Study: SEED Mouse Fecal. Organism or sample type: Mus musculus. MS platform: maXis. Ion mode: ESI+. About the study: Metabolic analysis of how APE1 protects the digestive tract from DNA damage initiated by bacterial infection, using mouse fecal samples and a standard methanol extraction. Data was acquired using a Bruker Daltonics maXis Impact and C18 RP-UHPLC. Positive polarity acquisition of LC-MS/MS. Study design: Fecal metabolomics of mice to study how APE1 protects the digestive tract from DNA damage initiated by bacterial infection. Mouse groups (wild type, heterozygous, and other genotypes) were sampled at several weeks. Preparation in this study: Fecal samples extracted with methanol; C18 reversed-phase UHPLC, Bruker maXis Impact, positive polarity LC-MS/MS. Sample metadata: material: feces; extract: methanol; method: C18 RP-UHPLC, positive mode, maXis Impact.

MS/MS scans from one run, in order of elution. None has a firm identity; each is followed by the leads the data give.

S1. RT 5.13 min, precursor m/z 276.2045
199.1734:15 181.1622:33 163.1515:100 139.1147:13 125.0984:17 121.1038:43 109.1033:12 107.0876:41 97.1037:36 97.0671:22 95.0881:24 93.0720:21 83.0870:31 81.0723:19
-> Low-mass fragments fit 125.0984 C8H13O+, 109.1033 C8H13+, 107.0876 C8H11+, 97.0671 C6H9O+, 93.0720 C7H9+, 83.0870 C6H11+. No formula scored well. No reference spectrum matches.

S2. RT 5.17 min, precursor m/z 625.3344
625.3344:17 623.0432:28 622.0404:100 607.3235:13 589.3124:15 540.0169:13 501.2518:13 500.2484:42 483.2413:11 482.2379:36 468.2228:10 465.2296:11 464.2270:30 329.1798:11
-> Neutral losses: H2O to 607.3235, 2 H2O to 589.3124. No formula scored well. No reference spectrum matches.

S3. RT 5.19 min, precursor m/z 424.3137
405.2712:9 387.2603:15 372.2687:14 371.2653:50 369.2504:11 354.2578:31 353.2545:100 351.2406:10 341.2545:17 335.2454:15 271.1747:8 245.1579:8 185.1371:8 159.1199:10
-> No formula scored well. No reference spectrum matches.

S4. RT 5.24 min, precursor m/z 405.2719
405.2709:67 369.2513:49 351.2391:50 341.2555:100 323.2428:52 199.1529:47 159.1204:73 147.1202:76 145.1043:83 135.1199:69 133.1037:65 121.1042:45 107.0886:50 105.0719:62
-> Neutral losses: 2 H2O to 369.2513, 3 H2O to 351.2391, CH2O2 + H2O to 341.2555. No formula scored well. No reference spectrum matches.

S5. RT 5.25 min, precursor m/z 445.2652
445.2654:100[C26H37O6+ (precursor)] 429.2607:2 428.2565:6 427.2542:24[C26H35O5+ (H2O lost)] 320.1950:2 180.1057:3 162.1143:2 161.1353:2 159.1203:2 149.1005:2 147.1218:2 145.1045:2 135.1214:2 95.0880:2
-> Tentative composition C26H37O6+. This scan alone may not settle the call.
Ranked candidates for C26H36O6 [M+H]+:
  Bufotalin, CC(=O)OC1CC2(O)C3CCC4CC(O)CCC4(C)C3CCC2(C)C1c1ccc(=O)oc1 (0.12)
  other (0.88)

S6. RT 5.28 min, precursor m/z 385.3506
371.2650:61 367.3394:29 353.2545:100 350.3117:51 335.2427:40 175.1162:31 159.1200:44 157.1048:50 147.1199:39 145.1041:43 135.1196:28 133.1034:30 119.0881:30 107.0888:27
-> Neutral losses: H2O to 367.3394, H2O + NH3 to 350.3117. No formula scored well. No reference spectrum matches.

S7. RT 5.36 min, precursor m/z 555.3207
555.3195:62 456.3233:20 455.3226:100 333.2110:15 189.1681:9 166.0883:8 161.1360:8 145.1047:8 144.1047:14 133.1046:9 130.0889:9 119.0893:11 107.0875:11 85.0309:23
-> Low-mass fragments fit 107.0875 C8H11+. No formula scored well. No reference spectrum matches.

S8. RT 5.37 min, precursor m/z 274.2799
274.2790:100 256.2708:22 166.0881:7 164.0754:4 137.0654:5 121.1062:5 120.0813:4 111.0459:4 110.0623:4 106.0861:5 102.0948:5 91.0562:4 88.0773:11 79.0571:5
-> Neutral losses: H2O to 256.2708. No formula scored well. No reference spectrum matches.

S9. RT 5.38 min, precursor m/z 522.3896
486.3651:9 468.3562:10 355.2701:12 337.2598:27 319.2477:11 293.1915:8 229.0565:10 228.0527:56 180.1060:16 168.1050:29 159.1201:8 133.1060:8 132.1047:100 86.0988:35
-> Neutral losses: 3 H2O to 468.3562. No formula scored well. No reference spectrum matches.

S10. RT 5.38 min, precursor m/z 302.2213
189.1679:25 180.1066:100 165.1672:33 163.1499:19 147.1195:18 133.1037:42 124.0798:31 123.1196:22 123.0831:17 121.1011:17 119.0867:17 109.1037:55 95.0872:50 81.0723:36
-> Low-mass fragments fit 163.1499 C12H19+, 95.0872 C7H11+. No formula scored well. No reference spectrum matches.

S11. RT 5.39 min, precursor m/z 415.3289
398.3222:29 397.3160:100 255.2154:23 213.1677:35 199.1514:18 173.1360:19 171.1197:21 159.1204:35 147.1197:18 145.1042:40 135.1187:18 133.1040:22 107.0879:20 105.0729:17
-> Neutral losses: H2O to 397.3160. Low-mass fragments fit 135.1187 C10H15+, 107.0879 C8H11+. Formula candidates: C24H47O3S+, score 0.10. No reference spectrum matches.

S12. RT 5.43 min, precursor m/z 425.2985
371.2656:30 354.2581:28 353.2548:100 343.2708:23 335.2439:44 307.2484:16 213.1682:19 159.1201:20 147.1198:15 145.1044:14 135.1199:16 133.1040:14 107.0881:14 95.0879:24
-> Neutral losses: 3 H2O to 371.2656. No formula scored well. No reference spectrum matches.

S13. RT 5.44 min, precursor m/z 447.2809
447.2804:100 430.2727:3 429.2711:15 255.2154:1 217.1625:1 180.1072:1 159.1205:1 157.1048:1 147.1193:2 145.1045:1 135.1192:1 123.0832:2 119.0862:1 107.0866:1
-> Neutral losses: H2O to 429.2711. Low-mass fragments fit 135.1192 C10H15+, 107.0866 C8H11+. No formula scored well. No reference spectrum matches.

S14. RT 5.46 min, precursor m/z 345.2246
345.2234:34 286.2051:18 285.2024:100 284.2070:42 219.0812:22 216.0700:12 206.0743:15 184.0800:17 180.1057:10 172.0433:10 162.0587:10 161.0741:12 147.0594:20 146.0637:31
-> Neutral losses: C2H4O2 to 285.2024. Formula candidates: C17H33N2O3S+, score 0.18. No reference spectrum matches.

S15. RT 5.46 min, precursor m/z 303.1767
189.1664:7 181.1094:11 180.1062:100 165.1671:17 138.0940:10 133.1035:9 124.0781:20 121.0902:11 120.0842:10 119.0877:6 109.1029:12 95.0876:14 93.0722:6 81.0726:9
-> Low-mass fragments fit 124.0781 C7H10NO+, 109.1029 C8H13+, 95.0876 C7H11+, 93.0722 C7H9+. No formula scored well. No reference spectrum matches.
